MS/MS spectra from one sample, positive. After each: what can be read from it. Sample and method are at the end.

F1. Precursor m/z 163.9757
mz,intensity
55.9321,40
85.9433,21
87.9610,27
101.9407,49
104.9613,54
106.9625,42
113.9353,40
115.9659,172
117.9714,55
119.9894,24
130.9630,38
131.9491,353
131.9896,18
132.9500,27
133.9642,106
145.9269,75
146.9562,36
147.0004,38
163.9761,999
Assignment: Likely inorganic or metal-containing ion. Retention time: 1183 s.

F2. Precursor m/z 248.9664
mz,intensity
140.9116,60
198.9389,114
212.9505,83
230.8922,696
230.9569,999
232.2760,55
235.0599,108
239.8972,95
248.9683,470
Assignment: Likely inorganic or metal-containing ion. This scan alone may not settle the call. Retention time: 1192 s.

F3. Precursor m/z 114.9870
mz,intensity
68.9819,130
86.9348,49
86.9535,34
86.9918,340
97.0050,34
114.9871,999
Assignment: Likely inorganic or metal-containing ion. This scan alone may not settle the call. Retention time: 1174 s.

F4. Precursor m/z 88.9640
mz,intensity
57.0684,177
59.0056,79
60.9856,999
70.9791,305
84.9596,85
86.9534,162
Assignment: Likely inorganic or metal-containing ion. Retention time: 1175 s.

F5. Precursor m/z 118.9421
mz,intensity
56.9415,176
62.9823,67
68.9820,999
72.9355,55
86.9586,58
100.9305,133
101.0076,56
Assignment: Likely inorganic or metal-containing ion. Retention time: 1183 s.

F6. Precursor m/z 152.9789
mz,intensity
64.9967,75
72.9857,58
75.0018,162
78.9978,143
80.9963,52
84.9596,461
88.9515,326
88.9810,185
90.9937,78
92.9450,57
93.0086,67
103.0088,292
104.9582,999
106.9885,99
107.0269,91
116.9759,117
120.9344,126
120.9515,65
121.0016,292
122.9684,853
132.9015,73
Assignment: Likely inorganic or metal-containing ion. Retention time: 1191 s.

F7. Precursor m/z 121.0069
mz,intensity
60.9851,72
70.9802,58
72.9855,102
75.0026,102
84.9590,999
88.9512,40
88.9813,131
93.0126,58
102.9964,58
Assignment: Likely inorganic or metal-containing ion. Retention time: 1182 s.

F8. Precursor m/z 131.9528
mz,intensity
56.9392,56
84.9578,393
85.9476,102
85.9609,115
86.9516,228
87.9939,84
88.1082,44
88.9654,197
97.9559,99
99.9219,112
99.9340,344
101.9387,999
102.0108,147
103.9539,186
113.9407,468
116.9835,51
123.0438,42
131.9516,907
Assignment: Likely inorganic or metal-containing ion. Retention time: 1186 s.

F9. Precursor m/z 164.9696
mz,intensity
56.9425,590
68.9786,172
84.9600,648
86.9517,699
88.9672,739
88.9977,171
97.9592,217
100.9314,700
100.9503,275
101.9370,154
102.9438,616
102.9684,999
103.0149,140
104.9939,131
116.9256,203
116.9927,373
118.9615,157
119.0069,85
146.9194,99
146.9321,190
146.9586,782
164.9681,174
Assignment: Likely inorganic or metal-containing ion. Retention time: 1189 s.

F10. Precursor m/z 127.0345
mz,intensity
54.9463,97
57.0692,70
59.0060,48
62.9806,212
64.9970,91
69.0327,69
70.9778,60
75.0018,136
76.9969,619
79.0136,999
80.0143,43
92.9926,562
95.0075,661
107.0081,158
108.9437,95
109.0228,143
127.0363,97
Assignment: Likely magnesium adduct ion: MgC3H7N2O2+. Retention time: 1187 s.

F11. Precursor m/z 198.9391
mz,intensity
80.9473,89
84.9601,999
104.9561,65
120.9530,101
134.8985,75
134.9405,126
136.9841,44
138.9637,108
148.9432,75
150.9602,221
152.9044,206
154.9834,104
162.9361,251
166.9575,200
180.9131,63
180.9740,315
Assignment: Likely inorganic or metal-containing ion. Retention time: 1185 s.

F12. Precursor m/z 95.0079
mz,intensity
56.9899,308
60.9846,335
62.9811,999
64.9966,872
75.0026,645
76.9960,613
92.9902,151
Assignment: Losses from the precursor: H2O to 76.9960, HF to 75.0026, CH2O to 64.9966, CH4O to 62.9811. Formula: undetermined. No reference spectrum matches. Retention time: 1177 s.

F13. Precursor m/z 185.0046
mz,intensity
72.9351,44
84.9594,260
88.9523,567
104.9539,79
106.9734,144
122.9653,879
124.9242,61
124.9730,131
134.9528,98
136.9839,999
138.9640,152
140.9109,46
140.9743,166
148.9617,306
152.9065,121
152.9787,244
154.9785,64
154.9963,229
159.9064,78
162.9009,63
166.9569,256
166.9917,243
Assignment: Likely inorganic or metal-containing ion. Retention time: 1188 s.

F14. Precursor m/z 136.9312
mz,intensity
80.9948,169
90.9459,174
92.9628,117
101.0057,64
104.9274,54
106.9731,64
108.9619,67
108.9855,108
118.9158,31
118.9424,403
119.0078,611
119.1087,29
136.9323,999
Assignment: Likely inorganic or metal-containing ion. Retention time: 1192 s.

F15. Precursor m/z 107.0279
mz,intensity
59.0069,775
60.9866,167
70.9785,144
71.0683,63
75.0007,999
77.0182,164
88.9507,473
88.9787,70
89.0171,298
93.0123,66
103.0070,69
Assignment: Losses from the precursor: H2O to 89.0171, CH2O to 77.0182, CH4O to 75.0007, C2H6O to 60.9866. Formula: undetermined. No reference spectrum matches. Retention time: 1177 s.

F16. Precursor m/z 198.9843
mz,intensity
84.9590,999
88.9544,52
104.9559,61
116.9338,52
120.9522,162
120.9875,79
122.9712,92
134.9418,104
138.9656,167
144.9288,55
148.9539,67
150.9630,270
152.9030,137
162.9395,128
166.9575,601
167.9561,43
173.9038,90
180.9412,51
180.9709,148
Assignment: Likely inorganic or metal-containing ion. Retention time: 1189 s.

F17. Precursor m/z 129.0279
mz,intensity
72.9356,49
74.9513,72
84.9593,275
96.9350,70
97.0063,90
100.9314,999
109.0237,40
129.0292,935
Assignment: Likely inorganic or metal-containing ion. Retention time: 1171 s.

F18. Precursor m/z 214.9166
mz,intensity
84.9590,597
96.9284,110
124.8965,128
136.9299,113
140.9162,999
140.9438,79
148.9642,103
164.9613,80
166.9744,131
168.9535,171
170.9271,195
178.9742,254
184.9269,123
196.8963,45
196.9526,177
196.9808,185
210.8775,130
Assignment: Likely inorganic or metal-containing ion. Retention time: 1171 s.

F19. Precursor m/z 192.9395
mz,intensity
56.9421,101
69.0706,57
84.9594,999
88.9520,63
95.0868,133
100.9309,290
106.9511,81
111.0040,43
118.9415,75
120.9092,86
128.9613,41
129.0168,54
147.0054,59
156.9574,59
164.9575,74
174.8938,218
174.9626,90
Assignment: Likely inorganic or metal-containing ion. This scan alone may not settle the call. Retention time: 1194 s.

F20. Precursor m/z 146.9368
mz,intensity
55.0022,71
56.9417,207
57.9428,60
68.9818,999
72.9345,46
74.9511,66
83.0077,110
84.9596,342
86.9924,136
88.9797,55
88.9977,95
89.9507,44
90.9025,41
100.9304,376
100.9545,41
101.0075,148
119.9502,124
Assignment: Likely inorganic or metal-containing ion. Retention time: 1183 s.

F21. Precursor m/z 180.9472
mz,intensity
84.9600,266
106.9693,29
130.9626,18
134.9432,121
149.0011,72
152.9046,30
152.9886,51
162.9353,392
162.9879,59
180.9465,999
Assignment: Likely inorganic or metal-containing ion. Retention time: 1174 s.

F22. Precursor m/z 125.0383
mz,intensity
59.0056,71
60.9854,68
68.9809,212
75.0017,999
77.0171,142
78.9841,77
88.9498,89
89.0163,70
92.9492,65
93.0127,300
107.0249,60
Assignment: Likely aluminium adduct ion: AlC2H10O4+. Retention time: 1189 s.

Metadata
MS platform: 6545 Q-TOF LC/MS
Run type: blank
Data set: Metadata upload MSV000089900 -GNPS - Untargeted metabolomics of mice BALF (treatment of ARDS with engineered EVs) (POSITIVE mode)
Keywords: BALF, Mouse, ARDS, Extracellular vesicles
